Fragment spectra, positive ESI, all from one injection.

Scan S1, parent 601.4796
(93.0115, 6),
(107.0087, 6),
(212.1656, 6),
(240.0710, 7),
(296.9124, 7),
(301.2115, 10),
(319.2239, 163) C18H32NaO3+,
(321.2397, 225) C18H34NaO3+,
(323.1951, 26),
(330.3605, 8),
(333.1404, 7),
(566.3289, 6),
(601.4768, 1000) C36H66NaO5+ (precursor)
Result: Likely formula C36H66O5 ([M+Na]+, ion C36H66NaO5+). This scan alone may not settle the call. Confidence 0.83. Observed at 472 s.

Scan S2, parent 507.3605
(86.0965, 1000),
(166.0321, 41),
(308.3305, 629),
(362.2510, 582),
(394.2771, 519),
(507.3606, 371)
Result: Formula candidates: C29H51N2O3S+, score 0.51. Top candidate: [M+H]+ of C29H50N2O3S. Assuming C29H51N2O3S+: fragments: 394.2771 C23H40NO2S+, 362.2510 C22H36NOS+, 308.3305 C21H42N+, 166.0321 C8H8NOS+, 86.0965 C5H12N+. Observed at 477 s.

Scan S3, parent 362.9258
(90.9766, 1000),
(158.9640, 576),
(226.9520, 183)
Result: Reads as inorganic or metal-containing ion. Confidence 0.80. Observed at 479 s.

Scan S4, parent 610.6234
(281.2947, 368) C18H37N2+,
(282.2787, 1000) C18H36NO+,
(299.3052, 254) C18H39N2O+,
(309.3257, 337) C20H41N2+,
(310.3098, 896) C20H40NO+,
(327.3368, 234) C20H43N2O+,
(565.5664, 496) C36H73N2O2+ (loss of C2H7N)
Result: Best ion formula, uncertain: C38H80N3O2+. Another ion of the same compound would help confirm this. Confidence 0.69. Observed at 480 s.

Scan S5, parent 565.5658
(281.2945, 262) C18H37N2+,
(282.2786, 1000) C18H36NO+,
(299.3049, 165) C18H39N2O+,
(309.3257, 272) C20H41N2+,
(310.3096, 959) C20H40NO+,
(327.3365, 146) C20H43N2O+,
(565.5662, 111) C36H73N2O2+ (precursor)
Result: Likely N-[2-(hexadecanoylamino)ethyl]octadecanamide, CCCCCCCCCCCCCCCCCC(=O)NCCNC(=O)CCCCCCCCCCCCCCC or a close isomer (C36H72N2O2, [M+H]+). Likely class: Fatty Acyls. Confidence 0.73. Observed at 482 s.
Ranked candidates for C36H72N2O2 [M+H]+: N-[2-(hexadecanoylamino)ethyl]octadecanamide, CCCCCCCCCCCCCCCCCC(=O)NCCNC(=O)CCCCCCCCCCCCCCC (0.73); something else (0.27)

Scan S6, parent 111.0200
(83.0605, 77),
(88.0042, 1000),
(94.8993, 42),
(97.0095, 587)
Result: Best ion formula, uncertain: C2H8O3P+. This scan alone may not settle the call. Much of the strong signal is not assigned to this ion. Observed at 490 s.

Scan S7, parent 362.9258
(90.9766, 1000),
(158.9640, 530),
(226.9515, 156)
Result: Probably not a sample metabolite as such: salt cluster ion, C5H5O10Na6+. Confidence 0.94. Observed at 495 s.

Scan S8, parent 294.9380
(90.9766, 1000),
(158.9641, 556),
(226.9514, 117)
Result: Reads as inorganic or metal-containing ion. Confidence 0.80. Observed at 500 s.

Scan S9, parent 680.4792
(327.0776, 131) C18H16O4P+,
(383.1406, 304) C22H24O4P+,
(439.2030, 564) C26H32O4P+,
(495.2655, 1000) C30H40O4P+ (loss of C12H27N),
(551.3277, 492) C34H48O4P+ (loss of C8H19N),
(607.3909, 562) C38H56O4P+ (loss of C4H11N),
(663.4537, 336) C42H64O4P+ (loss of NH3)
Result: Likely Tris(2,4-di-tert-butylphenyl)phosphate, CC(C)(C)c1ccc(OP(=O)(Oc2ccc(C(C)(C)C)cc2C(C)(C)C)Oc2ccc(C(C)(C)C)cc2C(C)(C)C)c(C(C)(C)C)c1 (C42H63O4P, [M+NH4]+). Likely class: Organic phosphoric acids and derivatives. Confidence 0.84. Observed at 515 s.
Ranked candidates for C42H63O4P [M+NH4]+: Tris(2,4-di-tert-butylphenyl)phosphate, CC(C)(C)c1ccc(OP(=O)(Oc2ccc(C(C)(C)C)cc2C(C)(C)C)Oc2ccc(C(C)(C)C)cc2C(C)(C)C)c(C(C)(C)C)c1 (0.84); something else (0.16)

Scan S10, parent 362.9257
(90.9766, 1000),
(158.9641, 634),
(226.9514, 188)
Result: Reads as inorganic or metal-containing ion. Confidence 0.80. Observed at 516 s.

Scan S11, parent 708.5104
(327.0771, 94) C19H16ClO3+,
(383.1407, 280) C23H24ClO3+,
(439.2031, 513) C27H32ClO3+,
(495.2657, 1000) C31H40ClO3+,
(551.3281, 510) C35H48ClO3+ (loss of C10H23N),
(607.3909, 601) C39H56ClO3+ (loss of C6H15N),
(663.4537, 490) C43H64ClO3+ (loss of C2H7N)
Result: Best ion formula, uncertain: C45H71ClNO3+. This scan alone may not settle the call. Confidence 0.76. Observed at 520 s.

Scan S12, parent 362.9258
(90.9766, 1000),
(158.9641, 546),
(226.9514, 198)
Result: Reads as inorganic or metal-containing ion. Confidence 0.80. Observed at 522 s.

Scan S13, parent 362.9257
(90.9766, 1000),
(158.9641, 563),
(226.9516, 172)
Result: Probably not a sample metabolite as such: salt cluster ion, C5H5O10Na6+. Confidence 0.94. Observed at 527 s.

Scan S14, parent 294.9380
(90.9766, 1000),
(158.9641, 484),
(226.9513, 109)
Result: Reads as inorganic or metal-containing ion. Confidence 0.80. Observed at 527 s.

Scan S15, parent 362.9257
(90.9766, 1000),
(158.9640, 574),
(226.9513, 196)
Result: Reads as inorganic or metal-containing ion. Confidence 0.80. Observed at 532 s.

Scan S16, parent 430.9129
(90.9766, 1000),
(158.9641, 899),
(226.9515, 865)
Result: Probably not a sample metabolite as such: salt cluster ion, C6H6O12Na7+. Confidence 0.84. Observed at 533 s.

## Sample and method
Organism or sample type: Homo sapiens
Instrument: Q Exactive
Preparation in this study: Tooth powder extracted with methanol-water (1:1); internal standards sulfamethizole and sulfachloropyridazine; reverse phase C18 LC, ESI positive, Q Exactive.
Extract: methanol-water (1:1)
Clinical group: no disease reported
Material: tooth powder
Method: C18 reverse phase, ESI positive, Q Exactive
Dataset: phase2 1000 teeth
Keywords: Teeth, Stains
